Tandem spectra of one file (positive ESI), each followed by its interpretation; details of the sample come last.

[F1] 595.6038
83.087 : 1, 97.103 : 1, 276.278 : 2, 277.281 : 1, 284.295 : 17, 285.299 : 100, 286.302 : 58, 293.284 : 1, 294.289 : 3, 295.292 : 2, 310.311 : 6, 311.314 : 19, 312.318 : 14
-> Tentative composition C38H77N2O2+. What was isolated is the M+2 isotope of that ion. Retention time: 9.3 min.

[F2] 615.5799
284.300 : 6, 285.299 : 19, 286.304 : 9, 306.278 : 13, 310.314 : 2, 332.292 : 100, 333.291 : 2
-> C38H76N2NaO2+; most likely C38H76N2O2 as [M+Na]+. No structure assigned. This ion alone may not settle the call. Retention time: 9.3 min.

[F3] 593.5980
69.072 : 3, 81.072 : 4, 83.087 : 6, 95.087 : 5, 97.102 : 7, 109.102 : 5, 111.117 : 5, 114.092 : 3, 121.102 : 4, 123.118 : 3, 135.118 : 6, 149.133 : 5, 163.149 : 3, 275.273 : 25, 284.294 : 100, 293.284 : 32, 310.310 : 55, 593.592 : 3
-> Tentative composition C38H77N2O2+. Retention time: 9.3 min.
Assigned peaks: 83.087 C6H11+ | 95.087 C7H11+ | 97.102 C7H13+ | 109.102 C8H13+ | 111.117 C8H15+ | 121.102 C9H13+ | 135.118 C10H15+ | 149.133 C11H17+ | 275.273 C20H35+ | 284.294 C18H38NO+ | 293.284 C20H37O+ | 310.310 C20H40NO+ | 593.592 C38H77N2O2+ (precursor)

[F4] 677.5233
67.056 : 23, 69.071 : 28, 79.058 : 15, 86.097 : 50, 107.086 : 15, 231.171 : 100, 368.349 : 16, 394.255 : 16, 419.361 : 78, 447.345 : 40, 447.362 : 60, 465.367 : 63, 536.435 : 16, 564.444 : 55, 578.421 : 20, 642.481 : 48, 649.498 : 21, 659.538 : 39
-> Low-mass fragments fit 107.086 C8H11+, 86.097 C5H12N+, 69.071 C5H9+, 67.056 C5H7+. Possible markers: 86.097 (leucine or isoleucine immonium). No confident formula. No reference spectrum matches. Retention time: 9.4 min.

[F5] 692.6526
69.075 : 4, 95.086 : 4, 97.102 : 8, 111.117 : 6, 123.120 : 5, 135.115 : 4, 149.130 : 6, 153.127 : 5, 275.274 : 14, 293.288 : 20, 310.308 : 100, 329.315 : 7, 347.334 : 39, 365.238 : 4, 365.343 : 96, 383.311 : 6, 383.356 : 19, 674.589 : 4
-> Tentative composition C44H86NO4+. This ion alone may not settle the call. Retention time: 9.4 min.
Assigned peaks: 95.086 C7H11+ | 97.102 C7H13+ | 111.117 C8H15+ | 153.127 C10H17O+ | 275.274 C20H35+ | 310.308 C20H40NO+ | 347.334 C24H43O+ | 365.343 C24H45O2+ | 383.356 C24H47O3+

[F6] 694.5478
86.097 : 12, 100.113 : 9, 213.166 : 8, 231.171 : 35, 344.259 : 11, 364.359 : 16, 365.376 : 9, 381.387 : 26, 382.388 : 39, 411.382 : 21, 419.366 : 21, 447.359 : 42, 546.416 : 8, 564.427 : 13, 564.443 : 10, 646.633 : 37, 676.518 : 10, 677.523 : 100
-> Neutral losses: NH3 to 677.523. Low-mass fragments fit 100.113 C6H14N+, 86.097 C5H12N+. Candidate ion formulas, none certain: C43H72N3O4+, score 0.11. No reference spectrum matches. Retention time: 9.4 min.

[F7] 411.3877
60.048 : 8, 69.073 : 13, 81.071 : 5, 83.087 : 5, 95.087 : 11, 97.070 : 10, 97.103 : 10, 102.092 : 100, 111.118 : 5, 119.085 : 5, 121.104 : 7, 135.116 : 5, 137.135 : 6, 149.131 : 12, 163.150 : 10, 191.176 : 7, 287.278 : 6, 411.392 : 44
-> Low-mass fragments fit 95.087 C7H11+, 81.071 C6H9+. No confident formula. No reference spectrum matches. Retention time: 9.4 min.

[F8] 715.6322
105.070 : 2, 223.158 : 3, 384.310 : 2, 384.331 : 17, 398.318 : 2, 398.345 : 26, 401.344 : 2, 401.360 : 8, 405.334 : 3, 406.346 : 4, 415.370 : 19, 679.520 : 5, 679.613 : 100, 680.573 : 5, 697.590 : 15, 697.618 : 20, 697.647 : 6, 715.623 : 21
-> Neutral losses: H2O to 697.618, 2 H2O to 679.613. Candidate ion formulas, none certain: C45H83N2O4+, score 0.85. Top candidate: [M+H]+ of C45H82N2O4. If C45H83N2O4+: fragments: 697.618 C45H81N2O3+, 679.613 C45H79N2O2+, 415.370 C27H47N2O+, 401.360 C24H49O4+, 398.345 C27H44NO+. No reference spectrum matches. Retention time: 9.4 min.

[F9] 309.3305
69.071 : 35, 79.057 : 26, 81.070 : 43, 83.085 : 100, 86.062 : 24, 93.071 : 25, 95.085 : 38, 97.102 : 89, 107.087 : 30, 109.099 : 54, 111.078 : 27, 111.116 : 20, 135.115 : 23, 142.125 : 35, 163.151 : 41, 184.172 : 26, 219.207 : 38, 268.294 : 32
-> Low-mass fragments fit 107.087 C8H11+, 97.102 C7H13+, 93.071 C7H9+, 83.085 C6H11+, 81.070 C6H9+, 69.071 C5H9+. No confident formula. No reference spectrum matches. Retention time: 9.4 min.

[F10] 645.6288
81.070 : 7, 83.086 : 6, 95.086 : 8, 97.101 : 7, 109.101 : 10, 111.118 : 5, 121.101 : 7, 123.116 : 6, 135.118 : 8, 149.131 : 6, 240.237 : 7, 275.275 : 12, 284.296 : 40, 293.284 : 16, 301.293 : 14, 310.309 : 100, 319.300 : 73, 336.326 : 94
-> Tentatively N-[6-[[(Z)-octadec-9-enoyl]amino]hexyl]octadec-9-enamide, CCCCCCCCC=CCCCCCCCC(=O)NCCCCCCNC(=O)CCCCCCCC=CCCCCCCCC or a related isomer (C42H80N2O2, [M+H]+). A better scan would help confirm this. Retention time: 9.4 min.
Structure candidates for C42H80N2O2 [M+H]+, most likely first: N-[6-[[(Z)-octadec-9-enoyl]amino]hexyl]octadec-9-enamide, CCCCCCCCC=CCCCCCCCC(=O)NCCCCCCNC(=O)CCCCCCCC=CCCCCCCCC, p=0.70 | other, p=0.30
Assigned peaks: 81.070 C6H9+ | 83.086 C6H11+ | 95.086 C7H11+ | 97.101 C7H13+ | 109.101 C8H13+ | 111.118 C8H15+ | 121.101 C9H13+ | 123.116 C9H15+ | 135.118 C10H15+ | 275.275 C20H35+ | 284.296 C18H38NO+ | 293.284 C20H37O+ | 310.309 C20H40NO+ | 319.300 C22H39O+ | 336.326 C22H42NO+

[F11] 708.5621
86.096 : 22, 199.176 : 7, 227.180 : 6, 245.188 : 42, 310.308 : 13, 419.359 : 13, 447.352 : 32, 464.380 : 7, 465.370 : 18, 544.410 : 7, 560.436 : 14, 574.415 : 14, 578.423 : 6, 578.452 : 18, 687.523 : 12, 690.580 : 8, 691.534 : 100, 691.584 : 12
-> Neutral losses: NH3 to 691.534. Low-mass fragments fit 86.096 C5H12N+. Possible markers: 86.096 (leucine or isoleucine immonium). Candidate ion formulas, none certain: C45H74NO5+, score 0.10. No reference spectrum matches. Retention time: 9.4 min.

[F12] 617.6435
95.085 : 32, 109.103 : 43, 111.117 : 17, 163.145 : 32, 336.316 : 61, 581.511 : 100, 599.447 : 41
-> Low-mass fragments fit 111.117 C8H15+, 109.103 C8H13+. No confident formula. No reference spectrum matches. Retention time: 9.4 min.

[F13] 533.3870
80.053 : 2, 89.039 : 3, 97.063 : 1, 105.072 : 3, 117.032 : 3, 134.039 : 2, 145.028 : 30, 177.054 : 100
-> [M+H]+ of C32H52O6; probably COc1cc(C=CC(=O)OCCCCCCCCCCCCCCCCCCCCCC(=O)O)ccc1O or a near isomer. Likely class: Cinnamic acids and derivatives. Retention time: 9.4 min.
Structure candidates for C32H52O6 [M+H]+, most likely first: COc1cc(C=CC(=O)OCCCCCCCCCCCCCCCCCCCCCC(=O)O)ccc1O, p=0.71 | other, p=0.29
Assigned peaks: 145.028 C9H5O2+ | 177.054 C10H9O3+

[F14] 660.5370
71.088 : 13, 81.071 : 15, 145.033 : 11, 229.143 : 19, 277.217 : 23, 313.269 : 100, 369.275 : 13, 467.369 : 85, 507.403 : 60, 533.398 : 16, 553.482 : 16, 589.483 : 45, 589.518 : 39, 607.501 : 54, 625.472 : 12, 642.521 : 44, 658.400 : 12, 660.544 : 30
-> Low-mass fragments fit 81.071 C6H9+. No confident formula. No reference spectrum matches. Retention time: 9.4 min.

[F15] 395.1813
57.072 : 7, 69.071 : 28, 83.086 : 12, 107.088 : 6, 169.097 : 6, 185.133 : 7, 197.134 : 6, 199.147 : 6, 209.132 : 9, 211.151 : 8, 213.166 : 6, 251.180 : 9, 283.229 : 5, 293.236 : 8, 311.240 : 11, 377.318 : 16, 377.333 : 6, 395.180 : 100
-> Tentative composition C22H28NaO5+. This ion alone may not settle the call. Retention time: 9.5 min.
Assigned peaks: 57.072 C4H9+ | 69.071 C5H9+ | 83.086 C6H11+ | 185.133 C14H17+ | 197.134 C15H17+ | 213.166 C16H21+ | 251.180 C19H23+ | 395.180 C22H28NaO5+ (precursor)

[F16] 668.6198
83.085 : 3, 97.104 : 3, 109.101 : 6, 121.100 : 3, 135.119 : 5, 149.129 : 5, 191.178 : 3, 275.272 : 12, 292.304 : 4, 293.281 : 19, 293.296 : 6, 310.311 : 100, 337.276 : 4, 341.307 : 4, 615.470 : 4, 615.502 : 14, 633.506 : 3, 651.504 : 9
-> Tentative composition C41H82NO5+. A better scan would help confirm this. Retention time: 9.5 min.
Assigned peaks: 109.101 C8H13+ | 275.272 C20H35+ | 293.281 C20H37O+ | 310.311 C20H40NO+

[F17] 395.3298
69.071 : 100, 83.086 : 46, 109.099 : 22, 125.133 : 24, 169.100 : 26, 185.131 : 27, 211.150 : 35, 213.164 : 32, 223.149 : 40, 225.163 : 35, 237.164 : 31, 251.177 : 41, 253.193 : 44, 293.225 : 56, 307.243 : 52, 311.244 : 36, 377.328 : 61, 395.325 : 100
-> Tentative composition C28H43O+. This ion alone may not settle the call. Retention time: 9.5 min.
Assigned peaks: 69.071 C5H9+ | 83.086 C6H11+ | 125.133 C9H17+ | 169.100 C13H13+ | 185.131 C14H17+ | 213.164 C16H21+ | 223.149 C17H19+ | 225.163 C17H21+ | 237.164 C18H21+ | 251.177 C19H23+ | 253.193 C19H25+ | 293.225 C22H29+ | 307.243 C23H31+ loss of C5H12O

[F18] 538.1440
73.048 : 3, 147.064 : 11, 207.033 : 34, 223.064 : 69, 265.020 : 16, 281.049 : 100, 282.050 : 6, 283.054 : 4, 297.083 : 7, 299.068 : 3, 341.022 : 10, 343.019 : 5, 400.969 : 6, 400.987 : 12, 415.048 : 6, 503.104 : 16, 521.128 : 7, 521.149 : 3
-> Likely siloxane background ion. Retention time: 9.5 min.

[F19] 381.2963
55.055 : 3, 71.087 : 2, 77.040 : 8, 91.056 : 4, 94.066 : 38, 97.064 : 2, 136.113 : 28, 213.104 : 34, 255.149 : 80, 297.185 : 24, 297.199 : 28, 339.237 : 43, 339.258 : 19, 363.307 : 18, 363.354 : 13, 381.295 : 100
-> Composition C21H42NaO4+; not identified further. This ion alone may not settle the call. Some main peaks are unassigned, so the spectrum may be mixed. Retention time: 9.5 min.

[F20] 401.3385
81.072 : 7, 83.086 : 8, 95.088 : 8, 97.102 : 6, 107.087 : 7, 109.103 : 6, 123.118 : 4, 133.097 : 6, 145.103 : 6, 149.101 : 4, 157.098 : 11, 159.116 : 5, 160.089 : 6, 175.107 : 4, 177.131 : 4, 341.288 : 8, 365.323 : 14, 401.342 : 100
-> Composition C27H45O2+; not identified further. Retention time: 9.5 min.

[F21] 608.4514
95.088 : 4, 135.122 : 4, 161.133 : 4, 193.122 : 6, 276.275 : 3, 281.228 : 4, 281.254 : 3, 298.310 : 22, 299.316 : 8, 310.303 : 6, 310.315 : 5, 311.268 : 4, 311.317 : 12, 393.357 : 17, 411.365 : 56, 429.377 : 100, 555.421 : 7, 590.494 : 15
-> Tentative composition C35H62NO7+. Retention time: 9.5 min.
Assigned peaks: 161.133 C12H17+ | 193.122 C12H17O2+ | 298.310 C19H40NO+ | 411.365 C29H47O+ | 429.377 C29H49O2+ | 555.421 C32H59O7+ loss of C3H3N

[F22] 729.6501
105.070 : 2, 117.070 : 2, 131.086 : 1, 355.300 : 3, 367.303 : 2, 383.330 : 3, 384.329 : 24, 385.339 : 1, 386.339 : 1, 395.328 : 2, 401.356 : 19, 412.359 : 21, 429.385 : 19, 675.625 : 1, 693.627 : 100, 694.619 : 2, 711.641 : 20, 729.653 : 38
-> C46H85N2O4+; most likely C46H84N2O4 as [M+H]+. No structure assigned. Retention time: 9.5 min.
Assigned peaks: 384.329 C26H42NO+ | 401.356 C26H45N2O+ | 412.359 C28H46NO+ | 429.385 C28H49N2O+ | 693.627 C46H81N2O2+ loss of 2 H2O | 711.641 C46H83N2O3+ loss of H2O | 729.653 C46H85N2O4+ (precursor)

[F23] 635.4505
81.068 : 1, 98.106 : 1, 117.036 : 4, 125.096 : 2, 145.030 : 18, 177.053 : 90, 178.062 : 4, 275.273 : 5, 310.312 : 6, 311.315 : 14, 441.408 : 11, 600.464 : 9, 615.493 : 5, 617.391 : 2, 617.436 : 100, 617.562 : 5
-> Tentatively COc1cc(C=CC(=O)OCCCCCCCCCCCCCCCCCCCCCCCC(=O)OCC(O)CO)ccc1O or a related isomer (C37H62O8, [M+H]+). Likely class: Cinnamic acids and derivatives. Retention time: 9.5 min.
Structure candidates for C37H62O8 [M+H]+, most likely first: COc1cc(C=CC(=O)OCCCCCCCCCCCCCCCCCCCCCCCC(=O)OCC(O)CO)ccc1O, p=0.36 | COc1cc(C=CC(=O)OCC(O)COC(=O)CCCCCCCCCCCCCCCCCCCCCCCO)ccc1O (in silico), p=0.04 | other, p=0.60
Assigned peaks: 145.030 C9H5O2+ | 177.053 C10H9O3+ | 275.273 C20H35+ | 441.408 C31H53O+ | 617.436 C37H61O7+ loss of H2O

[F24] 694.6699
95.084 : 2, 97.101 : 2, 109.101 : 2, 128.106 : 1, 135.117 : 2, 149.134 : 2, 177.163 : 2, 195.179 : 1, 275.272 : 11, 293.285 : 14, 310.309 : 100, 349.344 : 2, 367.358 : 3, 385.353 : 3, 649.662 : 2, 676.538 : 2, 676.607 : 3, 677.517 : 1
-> Candidate ion formulas, none certain: C44H88NO4+, score 0.79. If C44H88NO4+: fragment formulas: 310.309 C20H40NO+, 293.285 C20H37O+, 275.272 C20H35+. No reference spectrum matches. Retention time: 9.5 min.

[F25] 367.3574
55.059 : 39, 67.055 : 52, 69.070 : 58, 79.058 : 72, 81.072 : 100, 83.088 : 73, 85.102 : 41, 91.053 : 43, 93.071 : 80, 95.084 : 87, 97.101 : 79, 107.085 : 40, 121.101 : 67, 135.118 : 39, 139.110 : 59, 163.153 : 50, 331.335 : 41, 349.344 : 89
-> A weak lead: FA 24:1, C24H46O2, [M+H]+. Retention time: 9.5 min.
Assigned peaks: 67.055 C5H7+ | 69.070 C5H9+ | 81.072 C6H9+ | 85.102 C6H13+ | 91.053 C7H7+ | 93.071 C7H9+ | 95.084 C7H11+ | 97.101 C7H13+ | 107.085 C8H11+ | 121.101 C9H13+ | 135.118 C10H15+ | 331.335 C24H43+ loss of 2 H2O | 349.344 C24H45O+ loss of H2O

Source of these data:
Source given for the study: unidentified soil organisms
Mass spectrometer: TripleTOF 5600
Study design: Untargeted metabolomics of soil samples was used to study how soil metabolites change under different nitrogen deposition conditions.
Sample: material: soil; method: positive mode, TripleTOF 5600
Study: Nitrogen deposition soil samples
